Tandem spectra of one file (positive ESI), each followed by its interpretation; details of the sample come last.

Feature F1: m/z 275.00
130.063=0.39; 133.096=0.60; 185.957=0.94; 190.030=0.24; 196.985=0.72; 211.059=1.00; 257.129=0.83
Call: Likely inorganic or metal-containing ion. This scan alone may not settle the call. RT = 5.9 min

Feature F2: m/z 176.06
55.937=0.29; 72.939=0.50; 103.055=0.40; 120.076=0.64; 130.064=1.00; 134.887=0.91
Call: Likely inorganic or metal-containing ion. This scan alone may not settle the call. RT = 5.9 min

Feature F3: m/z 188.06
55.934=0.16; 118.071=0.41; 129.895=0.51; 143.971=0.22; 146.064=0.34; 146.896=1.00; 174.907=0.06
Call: Likely inorganic or metal-containing ion. This scan alone may not settle the call. RT = 5.9 min

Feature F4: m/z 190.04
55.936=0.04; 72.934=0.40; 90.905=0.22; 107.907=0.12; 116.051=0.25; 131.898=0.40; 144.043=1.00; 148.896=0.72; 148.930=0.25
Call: Likely inorganic or metal-containing ion. RT = 5.9 min

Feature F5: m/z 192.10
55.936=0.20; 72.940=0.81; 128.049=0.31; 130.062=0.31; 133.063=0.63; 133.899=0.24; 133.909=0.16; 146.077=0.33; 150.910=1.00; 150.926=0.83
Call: Likely inorganic or metal-containing ion. This scan alone may not settle the call. RT = 5.9 min

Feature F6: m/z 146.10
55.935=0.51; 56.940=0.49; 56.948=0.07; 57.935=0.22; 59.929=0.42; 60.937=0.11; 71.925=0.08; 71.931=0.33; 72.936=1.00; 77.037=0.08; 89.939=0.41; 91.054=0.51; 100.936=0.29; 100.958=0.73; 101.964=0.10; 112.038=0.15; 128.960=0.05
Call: Likely inorganic or metal-containing ion. RT = 5.9 min

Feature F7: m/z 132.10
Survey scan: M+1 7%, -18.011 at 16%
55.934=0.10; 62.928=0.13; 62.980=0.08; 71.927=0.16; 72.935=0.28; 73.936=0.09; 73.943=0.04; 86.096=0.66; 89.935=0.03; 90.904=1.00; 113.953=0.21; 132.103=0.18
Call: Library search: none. Formula: undetermined. Low-mass fragments fit 86.096 C5H12N+. Commonly read as 86.096 (leucine or isoleucine immonium), though other structures fit. RT = 5.9 min

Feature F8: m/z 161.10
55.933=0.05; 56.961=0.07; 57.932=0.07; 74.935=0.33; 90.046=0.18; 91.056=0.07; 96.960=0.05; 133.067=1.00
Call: Likely inorganic or metal-containing ion. This scan alone may not settle the call. RT = 5.9 min

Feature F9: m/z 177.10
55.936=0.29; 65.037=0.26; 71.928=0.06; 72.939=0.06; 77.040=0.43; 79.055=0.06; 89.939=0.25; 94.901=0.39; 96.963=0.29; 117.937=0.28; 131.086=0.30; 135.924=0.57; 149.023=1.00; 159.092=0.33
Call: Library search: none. Formula: undetermined. RT = 5.9 min

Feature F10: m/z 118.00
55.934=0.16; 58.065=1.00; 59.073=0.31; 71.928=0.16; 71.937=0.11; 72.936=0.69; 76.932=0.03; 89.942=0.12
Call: Likely inorganic or metal-containing ion. RT = 5.9 min

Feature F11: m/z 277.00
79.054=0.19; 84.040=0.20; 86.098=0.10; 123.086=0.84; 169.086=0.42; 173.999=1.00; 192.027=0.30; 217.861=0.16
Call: Likely inorganic or metal-containing ion. This scan alone may not settle the call. RT = 5.9 min

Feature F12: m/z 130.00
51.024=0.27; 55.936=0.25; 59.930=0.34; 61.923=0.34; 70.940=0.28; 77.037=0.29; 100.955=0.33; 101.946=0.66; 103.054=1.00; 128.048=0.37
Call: Likely inorganic or metal-containing ion. This scan alone may not settle the call. RT = 5.9 min

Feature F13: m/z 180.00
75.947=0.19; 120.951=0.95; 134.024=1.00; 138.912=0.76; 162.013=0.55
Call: Likely inorganic or metal-containing ion. This scan alone may not settle the call. RT = 5.9 min

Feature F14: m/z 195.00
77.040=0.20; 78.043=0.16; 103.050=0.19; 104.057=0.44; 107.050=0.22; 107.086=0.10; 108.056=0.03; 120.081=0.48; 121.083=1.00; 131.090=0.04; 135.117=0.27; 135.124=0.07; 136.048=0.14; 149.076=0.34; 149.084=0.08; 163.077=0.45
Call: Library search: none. Formula: undetermined. RT = 5.9 min

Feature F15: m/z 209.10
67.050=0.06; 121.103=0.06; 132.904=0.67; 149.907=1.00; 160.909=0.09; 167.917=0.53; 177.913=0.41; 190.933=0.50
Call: Likely inorganic or metal-containing ion. RT = 5.9 min

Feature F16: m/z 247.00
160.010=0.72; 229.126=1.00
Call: Likely inorganic or metal-containing ion. This scan alone may not settle the call. RT = 6.0 min

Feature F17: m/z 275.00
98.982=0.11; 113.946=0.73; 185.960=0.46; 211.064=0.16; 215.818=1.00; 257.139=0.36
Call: Likely inorganic or metal-containing ion. This scan alone may not settle the call. RT = 6.0 min

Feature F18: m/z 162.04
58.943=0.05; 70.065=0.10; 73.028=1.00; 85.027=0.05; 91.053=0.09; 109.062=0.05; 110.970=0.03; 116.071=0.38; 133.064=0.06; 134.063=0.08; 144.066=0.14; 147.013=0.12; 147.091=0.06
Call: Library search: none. Formula: undetermined. Low-mass fragments fit 73.028 C3H5O2+. RT = 6.0 min

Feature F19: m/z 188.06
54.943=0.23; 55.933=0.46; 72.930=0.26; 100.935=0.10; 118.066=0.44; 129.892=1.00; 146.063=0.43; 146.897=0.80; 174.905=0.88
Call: Likely inorganic or metal-containing ion. RT = 6.0 min

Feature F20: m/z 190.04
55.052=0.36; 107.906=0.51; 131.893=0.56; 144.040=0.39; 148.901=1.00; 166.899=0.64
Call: Likely inorganic or metal-containing ion. This scan alone may not settle the call. RT = 6.0 min

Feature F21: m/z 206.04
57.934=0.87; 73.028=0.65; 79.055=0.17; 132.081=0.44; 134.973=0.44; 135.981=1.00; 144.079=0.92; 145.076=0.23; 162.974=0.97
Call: Likely siloxane background ion. This scan alone may not settle the call. RT = 6.0 min

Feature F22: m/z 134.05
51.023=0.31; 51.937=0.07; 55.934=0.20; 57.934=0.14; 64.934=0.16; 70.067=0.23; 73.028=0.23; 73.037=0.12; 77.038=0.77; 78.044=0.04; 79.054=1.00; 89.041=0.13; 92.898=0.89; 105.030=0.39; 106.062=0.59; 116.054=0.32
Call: Likely inorganic or metal-containing ion. This scan alone may not settle the call. RT = 6.0 min

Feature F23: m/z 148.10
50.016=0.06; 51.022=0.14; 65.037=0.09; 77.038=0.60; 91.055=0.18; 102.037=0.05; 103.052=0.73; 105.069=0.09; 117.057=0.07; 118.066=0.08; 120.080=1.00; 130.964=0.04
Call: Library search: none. Formula: undetermined. Low-mass fragments fit 120.080 C8H10N+, 77.038 C6H5+. Commonly read as 120.080 (phenylalanine immonium), though other structures fit. RT = 6.0 min

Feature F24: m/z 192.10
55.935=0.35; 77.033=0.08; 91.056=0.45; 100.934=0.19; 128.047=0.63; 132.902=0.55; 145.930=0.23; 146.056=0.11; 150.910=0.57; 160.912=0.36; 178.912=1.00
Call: Likely inorganic or metal-containing ion. This scan alone may not settle the call. RT = 6.0 min

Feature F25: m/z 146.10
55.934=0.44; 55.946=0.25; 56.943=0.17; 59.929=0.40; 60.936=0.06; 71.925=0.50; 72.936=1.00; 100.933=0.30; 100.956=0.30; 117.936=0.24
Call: Likely inorganic or metal-containing ion. RT = 6.0 min

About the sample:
Species: Mus musculus
Acquired on: ABI Sciex 5600 TripleTOF
Study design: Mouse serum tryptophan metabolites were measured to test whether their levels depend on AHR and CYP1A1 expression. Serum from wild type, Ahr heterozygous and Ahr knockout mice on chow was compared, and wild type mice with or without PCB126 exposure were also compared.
Sample metadata: treatment: none (chow diet); genotype: Ahr knockout (Ahr-/-); material: serum; chromatography: Reversed phase; ACQUITY UPLC BEH C18 (100 x 2.1mm,1.7um)
Dataset: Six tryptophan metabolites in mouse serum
